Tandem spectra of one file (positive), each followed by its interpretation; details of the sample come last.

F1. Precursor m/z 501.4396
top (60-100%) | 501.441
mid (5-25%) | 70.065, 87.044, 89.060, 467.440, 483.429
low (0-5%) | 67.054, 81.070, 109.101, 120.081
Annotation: Peaks explained: 483.429 C32H55N2O+, 109.101 C8H13+, 87.044 C4H7O2+, 81.070 C6H9+, 70.065 C4H8N+, 67.054 C5H7+. The ion is C32H57N2O2+. It comes off at 3.1 min.

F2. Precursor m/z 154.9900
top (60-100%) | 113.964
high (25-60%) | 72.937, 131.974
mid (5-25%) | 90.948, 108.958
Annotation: Reads as inorganic or metal-containing ion. It comes off at 3.1 min.

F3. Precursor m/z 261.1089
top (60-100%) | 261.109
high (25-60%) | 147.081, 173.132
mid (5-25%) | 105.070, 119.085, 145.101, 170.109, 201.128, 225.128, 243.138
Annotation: Small ions: 145.101 C11H13+, 119.085 C9H11+, 105.070 C8H9+. It comes off at 3.1 min.

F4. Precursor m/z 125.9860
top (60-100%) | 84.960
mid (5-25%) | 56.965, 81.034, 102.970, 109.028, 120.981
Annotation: Reads as calcium adduct ion (CaC3H4NO2+). It comes off at 3.1 min.

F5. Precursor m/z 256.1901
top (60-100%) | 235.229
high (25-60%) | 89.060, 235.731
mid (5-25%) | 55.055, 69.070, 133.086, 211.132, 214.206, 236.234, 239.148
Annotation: Small ions: 89.060 C4H9O2+, 69.070 C5H9+, 55.055 C4H7+. It comes off at 3.1 min.

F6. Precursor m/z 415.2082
top (60-100%) | 415.209
high (25-60%) | 89.060, 133.086
mid (5-25%) | 73.029, 87.044, 105.070, 177.112, 397.199
low (0-5%) | 93.070, 95.085
Annotation: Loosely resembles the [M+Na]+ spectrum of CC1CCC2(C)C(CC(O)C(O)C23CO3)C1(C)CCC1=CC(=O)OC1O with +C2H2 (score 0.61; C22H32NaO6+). Candidate ion formulas, none certain: C24H31O6+ (score 0.45, explains 100%); C22H32NaO6+ (score 0.30, explains 100%); C19H31N2O8+ (score 0.15, explains 100%). Losses from the precursor: H2O to 397.199. Small ions: 89.060 C4H9O2+, 87.044 C4H7O2+, 73.029 C3H5O2+. It comes off at 3.2 min.

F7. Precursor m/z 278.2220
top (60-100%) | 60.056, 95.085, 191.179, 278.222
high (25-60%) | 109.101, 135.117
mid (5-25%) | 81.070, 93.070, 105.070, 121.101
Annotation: Candidate ion formulas, none certain: C16H28N3O+ (score 0.28, explains 90%). Small ions: 135.117 C10H15+, 109.101 C8H13+, 95.085 C7H11+. It comes off at 3.2 min.

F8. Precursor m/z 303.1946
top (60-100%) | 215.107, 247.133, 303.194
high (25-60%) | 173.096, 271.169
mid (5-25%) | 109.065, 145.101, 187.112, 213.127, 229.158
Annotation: Fragments: 271.169 C18H23O2+, 247.133 C15H19O3+, 215.107 C14H15O2+. Likely formula C19H26O3 ([M+H]+, ion C19H27O3+). It comes off at 3.2 min.

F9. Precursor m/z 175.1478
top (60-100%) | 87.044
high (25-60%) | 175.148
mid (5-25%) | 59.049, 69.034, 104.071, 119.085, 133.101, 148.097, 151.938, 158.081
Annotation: Best ion formula, uncertain: C13H19+. This scan alone may not settle the call. Some main peaks are unassigned, so the spectrum may be mixed. It comes off at 3.2 min.

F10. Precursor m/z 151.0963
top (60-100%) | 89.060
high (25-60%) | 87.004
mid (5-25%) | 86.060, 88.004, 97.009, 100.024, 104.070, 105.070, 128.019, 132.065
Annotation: [M+H]+ of C6H14O4; best candidate, uncertain: Triethylene glycol, OCCOCCOCCO. It comes off at 3.2 min.

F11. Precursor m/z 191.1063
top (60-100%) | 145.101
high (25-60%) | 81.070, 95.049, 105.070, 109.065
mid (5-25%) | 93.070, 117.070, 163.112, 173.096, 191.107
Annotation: [M+H]+ of C12H14O2; best candidate, uncertain: CCC=Cc1oc(O)c2c1CCC=C2. It comes off at 3.2 min.
Candidates for C12H14O2 [M+H]+, with the chance of each: CCC=Cc1oc(O)c2c1CCC=C2 0.70; other 0.30

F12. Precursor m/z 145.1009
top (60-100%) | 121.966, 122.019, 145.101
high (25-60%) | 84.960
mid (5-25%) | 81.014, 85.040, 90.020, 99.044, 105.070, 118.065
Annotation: The ion is C11H13+. Possibly formed in the source. Some main peaks are unassigned, so the spectrum may be mixed. It comes off at 3.2 min.

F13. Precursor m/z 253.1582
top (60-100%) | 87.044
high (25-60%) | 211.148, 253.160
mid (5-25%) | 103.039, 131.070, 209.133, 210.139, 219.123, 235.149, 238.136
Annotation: Assigned ions: 235.149 C18H19+, 211.148 C16H19+, 209.133 C16H17+. The ion is C18H21O+. It comes off at 3.2 min.

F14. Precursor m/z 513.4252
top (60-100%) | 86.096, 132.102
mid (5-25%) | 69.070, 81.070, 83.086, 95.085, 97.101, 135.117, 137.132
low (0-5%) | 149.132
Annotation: Main product ions: 135.117 C10H15+, 132.102 C6H14NO2+, 97.101 C7H13+, 95.085 C7H11+, 86.096 C5H12N+, 81.070 C6H9+. Likely formula C29H56N2O5 ([M+H]+, ion C29H57N2O5+). Class: Carboxylic acids and derivatives. It comes off at 3.2 min.

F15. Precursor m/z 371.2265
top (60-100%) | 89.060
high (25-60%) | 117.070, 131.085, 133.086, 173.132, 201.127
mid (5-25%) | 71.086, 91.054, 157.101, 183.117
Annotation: [M+H]+ of C16H34O9; best candidate, uncertain: Octaethylene glycol, OCCOCCOCCOCCOCCOCCOCCOCCO. This scan alone may not settle the call. It comes off at 3.2 min.
Candidates for C16H34O9 [M+H]+, with the chance of each: Octaethylene glycol, OCCOCCOCCOCCOCCOCCOCCOCCO 0.59; other 0.41

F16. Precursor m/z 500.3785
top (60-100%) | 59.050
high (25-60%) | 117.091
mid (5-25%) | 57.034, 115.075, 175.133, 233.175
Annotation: Fragment formulas: 117.091 C6H13O2+, 59.050 C3H7O+. [M+NH4]+ of C24H50O9; best candidate, uncertain: PPG (8), CC(O)COC(C)COC(C)COC(C)COC(C)COC(C)COC(C)COC(C)CO. Class: Organooxygen compounds. It comes off at 3.2 min.
Candidates for C24H50O9 [M+NH4]+, with the chance of each: PPG (8), CC(O)COC(C)COC(C)COC(C)COC(C)COC(C)COC(C)COC(C)CO 0.63; CC(O)COC(C)COC(C)COC(C)COCC(C)OCC(C)OCC(C)OCC(C)O 0.06; other 0.31

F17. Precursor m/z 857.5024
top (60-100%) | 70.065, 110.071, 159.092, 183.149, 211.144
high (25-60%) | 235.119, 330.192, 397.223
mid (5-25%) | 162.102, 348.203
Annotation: Small ions: 159.092 C10H11N2+, 70.065 C4H8N+. It comes off at 3.3 min.

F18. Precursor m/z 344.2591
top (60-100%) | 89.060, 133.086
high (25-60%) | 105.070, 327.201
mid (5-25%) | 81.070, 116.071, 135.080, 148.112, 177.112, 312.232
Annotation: Small ions: 116.071 C5H10NO2+, 105.070 C8H9+, 89.060 C4H9O2+. It comes off at 3.3 min.

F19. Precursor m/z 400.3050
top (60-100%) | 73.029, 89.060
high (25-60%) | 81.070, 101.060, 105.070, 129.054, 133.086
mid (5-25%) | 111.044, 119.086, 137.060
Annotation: Assigned ions: 129.054 C6H9O3+, 73.029 C3H5O2+. Likely formula C22H38O5 ([M+NH4]+, ion C22H42NO5+). It comes off at 3.3 min.

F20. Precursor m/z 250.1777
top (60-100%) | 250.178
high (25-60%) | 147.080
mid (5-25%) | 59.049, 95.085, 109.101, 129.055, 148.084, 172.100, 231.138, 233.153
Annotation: The ion is C13H25NNaO2+. Another ion of the same compound would help confirm this. It comes off at 3.3 min.

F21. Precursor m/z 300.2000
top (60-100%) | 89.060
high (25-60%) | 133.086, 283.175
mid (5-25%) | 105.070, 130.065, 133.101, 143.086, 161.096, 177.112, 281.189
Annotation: Main product ions: 283.175 C12H27O7+, 133.086 C6H13O3+, 89.060 C4H9O2+. Best ion formula, uncertain: C12H30NO7+. It comes off at 3.3 min.
Candidates for C12H26O7 [M+NH4]+, with the chance of each: Hexaethylene glycol, OCCOCCOCCOCCOCCOCCO 0.30; other 0.70

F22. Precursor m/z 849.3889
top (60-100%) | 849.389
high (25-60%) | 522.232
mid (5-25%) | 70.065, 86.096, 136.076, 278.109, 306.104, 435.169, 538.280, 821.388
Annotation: Small ions: 136.076 C8H10NO+, 86.096 C5H12N+, 70.065 C4H8N+. It comes off at 3.3 min.

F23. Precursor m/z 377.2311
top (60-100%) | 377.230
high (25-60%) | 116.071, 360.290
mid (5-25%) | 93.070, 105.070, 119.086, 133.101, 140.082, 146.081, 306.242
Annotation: Small ions: 133.101 C10H13+, 116.071 C5H10NO2+, 105.070 C8H9+. It comes off at 3.4 min.

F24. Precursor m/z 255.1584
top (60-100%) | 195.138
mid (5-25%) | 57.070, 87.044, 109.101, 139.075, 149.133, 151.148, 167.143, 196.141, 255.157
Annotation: Assigned ions: 195.138 C12H19O2+, 109.101 C8H13+. Likely formula C14H22O4 ([M+H]+, ion C14H23O4+). It comes off at 3.4 min.

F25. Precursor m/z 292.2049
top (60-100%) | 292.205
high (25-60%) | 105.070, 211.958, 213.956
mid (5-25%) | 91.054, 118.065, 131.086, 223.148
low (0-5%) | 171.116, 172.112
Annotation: Small ions: 118.065 C8H8N+, 105.070 C8H9+, 91.054 C7H7+. It comes off at 3.4 min.

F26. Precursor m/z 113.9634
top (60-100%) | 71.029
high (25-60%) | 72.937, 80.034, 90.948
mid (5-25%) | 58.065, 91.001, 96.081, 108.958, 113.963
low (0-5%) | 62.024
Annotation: Unknown. It comes off at 3.4 min.

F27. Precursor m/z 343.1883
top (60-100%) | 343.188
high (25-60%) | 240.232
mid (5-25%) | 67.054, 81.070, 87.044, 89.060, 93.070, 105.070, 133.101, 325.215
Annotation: Likely formula C19H28O4 ([M+Na]+, ion C19H28NaO4+). Another ion of the same compound would help confirm this. It comes off at 3.4 min.

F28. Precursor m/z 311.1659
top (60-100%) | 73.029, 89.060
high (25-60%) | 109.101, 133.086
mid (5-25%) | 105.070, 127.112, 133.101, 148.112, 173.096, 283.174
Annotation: Small ions: 109.101 C8H13+, 89.060 C4H9O2+, 73.029 C3H5O2+. It comes off at 3.4 min.

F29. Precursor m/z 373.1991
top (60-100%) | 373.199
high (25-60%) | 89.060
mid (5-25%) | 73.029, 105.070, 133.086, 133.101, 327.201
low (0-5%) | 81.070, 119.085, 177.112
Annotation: Main product ions: 133.101 C10H13+, 105.070 C8H9+, 81.070 C6H9+, 73.029 C3H5O2+. Best ion formula, uncertain: C20H30NaO5+. It comes off at 3.4 min.

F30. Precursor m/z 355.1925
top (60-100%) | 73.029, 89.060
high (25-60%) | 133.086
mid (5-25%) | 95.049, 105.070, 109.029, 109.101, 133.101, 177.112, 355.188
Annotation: Assigned ions: 89.060 C4H9O2+, 73.029 C3H5O2+. Likely formula C15H30O9 ([M+H]+, ion C15H31O9+). It comes off at 3.4 min.
Candidates for C15H30O9 [M+H]+, with the chance of each: O=COCCOCCOCCOCCOCCOCCOCCO (in silico) 0.13; O=C(O)CCOCCOCCOCCOCCOCCOCCO 0.07; other 0.80

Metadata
Source given for the study: environmental samples
Mass spectrometer: Q Exactive
Preparation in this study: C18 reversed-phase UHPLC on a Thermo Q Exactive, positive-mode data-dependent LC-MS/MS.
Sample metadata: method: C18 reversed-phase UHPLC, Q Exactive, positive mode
Study: EMP 500 Metabolomics
